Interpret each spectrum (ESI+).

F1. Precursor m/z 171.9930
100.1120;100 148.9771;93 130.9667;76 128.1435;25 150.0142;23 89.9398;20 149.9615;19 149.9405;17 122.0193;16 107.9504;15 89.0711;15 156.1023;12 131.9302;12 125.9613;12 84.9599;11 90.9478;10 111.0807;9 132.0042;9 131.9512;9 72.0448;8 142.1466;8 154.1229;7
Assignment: Likely inorganic or metal-containing ion. (p = 0.80). tR 89 s.

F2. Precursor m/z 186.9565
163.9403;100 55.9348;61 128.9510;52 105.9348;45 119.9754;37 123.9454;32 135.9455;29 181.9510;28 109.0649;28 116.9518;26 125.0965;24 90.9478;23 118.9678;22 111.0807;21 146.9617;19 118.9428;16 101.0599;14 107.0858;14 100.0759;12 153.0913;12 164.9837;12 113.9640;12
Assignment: Likely inorganic or metal-containing ion. (p = 0.80). tR 90 s.

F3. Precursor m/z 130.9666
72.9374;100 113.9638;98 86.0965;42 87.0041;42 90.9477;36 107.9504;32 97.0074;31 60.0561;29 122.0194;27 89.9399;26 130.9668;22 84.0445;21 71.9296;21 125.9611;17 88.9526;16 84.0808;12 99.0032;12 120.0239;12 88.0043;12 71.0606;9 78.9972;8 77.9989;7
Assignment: Likely iron adduct ion: FeC2H5NO2+. (p = 0.97). tR 91 s.

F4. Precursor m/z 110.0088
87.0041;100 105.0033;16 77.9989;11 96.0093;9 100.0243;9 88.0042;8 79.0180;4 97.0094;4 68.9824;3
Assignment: Likely magnesium adduct ion: MgC3H4NO2+. (p = 0.94). tR 91 s.

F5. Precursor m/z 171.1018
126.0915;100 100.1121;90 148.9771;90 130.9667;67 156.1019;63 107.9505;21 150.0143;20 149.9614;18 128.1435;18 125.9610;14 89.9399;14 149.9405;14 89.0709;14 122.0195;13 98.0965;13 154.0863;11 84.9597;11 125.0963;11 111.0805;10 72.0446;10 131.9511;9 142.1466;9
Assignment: C9H15O3+; most likely C9H14O3 as [M+H]+. No structure assigned. Much of the strong signal is not assigned to this ion. tR 95 s.

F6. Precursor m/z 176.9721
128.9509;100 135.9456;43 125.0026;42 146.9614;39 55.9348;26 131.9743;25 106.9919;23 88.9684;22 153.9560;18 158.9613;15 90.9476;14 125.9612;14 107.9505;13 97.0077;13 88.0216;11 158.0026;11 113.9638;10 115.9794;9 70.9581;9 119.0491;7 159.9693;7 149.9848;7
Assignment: Likely inorganic or metal-containing ion. (p = 0.80). tR 99 s.

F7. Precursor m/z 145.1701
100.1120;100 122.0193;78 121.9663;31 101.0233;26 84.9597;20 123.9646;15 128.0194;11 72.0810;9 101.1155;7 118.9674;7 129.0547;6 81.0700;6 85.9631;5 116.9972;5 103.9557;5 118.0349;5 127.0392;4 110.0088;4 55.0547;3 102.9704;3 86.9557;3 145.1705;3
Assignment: C8H21N2+; most likely C8H20N2 as [M+H]+. No structure assigned. Much of the strong signal is not assigned to this ion. tR 100 s.

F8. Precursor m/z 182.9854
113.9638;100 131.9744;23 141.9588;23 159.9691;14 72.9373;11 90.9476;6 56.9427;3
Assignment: Likely inorganic or metal-containing ion. (p = 0.80). tR 101 s.

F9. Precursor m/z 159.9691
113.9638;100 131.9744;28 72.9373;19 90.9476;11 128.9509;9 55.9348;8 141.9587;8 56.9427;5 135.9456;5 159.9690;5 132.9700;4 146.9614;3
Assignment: Likely inorganic or metal-containing ion. (p = 0.80). tR 101 s.

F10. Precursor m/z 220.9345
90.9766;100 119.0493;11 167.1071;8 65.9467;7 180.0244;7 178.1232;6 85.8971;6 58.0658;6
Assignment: Likely inorganic or metal-containing ion. This scan alone may not settle the call. (p = 0.78). tR 101 s.

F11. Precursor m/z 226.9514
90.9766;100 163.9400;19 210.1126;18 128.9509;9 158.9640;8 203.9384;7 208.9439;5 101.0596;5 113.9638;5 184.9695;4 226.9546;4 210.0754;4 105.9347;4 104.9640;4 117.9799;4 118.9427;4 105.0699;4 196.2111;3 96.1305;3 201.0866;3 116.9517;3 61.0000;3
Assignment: Likely inorganic or metal-containing ion. (p = 0.80). tR 103 s.

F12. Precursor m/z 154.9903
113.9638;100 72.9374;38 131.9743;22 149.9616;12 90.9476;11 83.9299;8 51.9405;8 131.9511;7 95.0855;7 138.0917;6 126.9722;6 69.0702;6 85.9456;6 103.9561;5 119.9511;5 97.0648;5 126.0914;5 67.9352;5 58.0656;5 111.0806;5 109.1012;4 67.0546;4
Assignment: Likely inorganic or metal-containing ion. (p = 0.80). tR 103 s.

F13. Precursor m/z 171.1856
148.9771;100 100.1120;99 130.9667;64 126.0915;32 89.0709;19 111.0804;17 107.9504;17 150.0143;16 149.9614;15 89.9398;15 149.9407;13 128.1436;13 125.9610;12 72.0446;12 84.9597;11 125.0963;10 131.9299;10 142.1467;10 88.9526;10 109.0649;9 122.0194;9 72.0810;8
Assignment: Ion formula C10H23N2+; adduct and structure open. This scan alone may not settle the call. Much of the strong signal is not assigned to this ion. tR 105 s.

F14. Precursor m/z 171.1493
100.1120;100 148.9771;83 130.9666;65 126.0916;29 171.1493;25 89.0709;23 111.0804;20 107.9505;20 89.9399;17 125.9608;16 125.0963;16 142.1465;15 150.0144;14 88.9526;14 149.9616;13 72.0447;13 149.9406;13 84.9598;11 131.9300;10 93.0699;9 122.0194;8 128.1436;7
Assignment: C9H19N2O+; most likely C9H18N2O as [M+H]+. No structure assigned. Much of the strong signal is not assigned to this ion. tR 107 s.

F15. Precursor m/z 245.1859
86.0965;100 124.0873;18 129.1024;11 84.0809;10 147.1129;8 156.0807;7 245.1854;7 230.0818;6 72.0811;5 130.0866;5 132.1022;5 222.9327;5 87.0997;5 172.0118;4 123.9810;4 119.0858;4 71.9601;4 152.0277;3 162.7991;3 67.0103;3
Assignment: [M+H]+ of C12H24N2O3; a weak lead is Leucylleucine, CC(C)CC(N)C(=O)NC(CC(C)C)C(=O)O or something close to it. (p = 0.65). tR 108 s.
Fragment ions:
- 72.0811: C4H10N+
- 84.0809: C5H10N+
- 86.0965: C5H12N+
- 129.1024: C6H13N2O+
- 130.0866: C6H12NO2+
- 132.1022: C6H14NO2+
- 147.1129: C6H15N2O2+ (C6H10O lost)
- 245.1854: C12H25N2O3+ precursor
Ranked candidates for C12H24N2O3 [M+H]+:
- Leucylleucine, CC(C)CC(N)C(=O)NC(CC(C)C)C(=O)O (11%)
- Isoleucylisoleucine, CCC(C)C(N)C(=O)NC(C(=O)O)C(C)CC (6%)
- H-Leu-Ile-OH, CCC(C)C(NC(=O)C(N)CC(C)C)C(=O)O (6%)
- H-Ile-Leu-OH, CCC(C)C(N)C(=O)NC(CC(C)C)C(=O)O (3%)
- other (74%)

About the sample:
Organism or sample type: Homo sapiens
Mass spectrometer: Q Exactive
Preparation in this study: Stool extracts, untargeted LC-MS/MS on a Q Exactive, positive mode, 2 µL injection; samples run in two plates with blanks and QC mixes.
Sample: clinical group: schizophrenia; material: stool; method: positive mode, Q Exactive
Dataset: Schizophrenia and aging study
MassIVE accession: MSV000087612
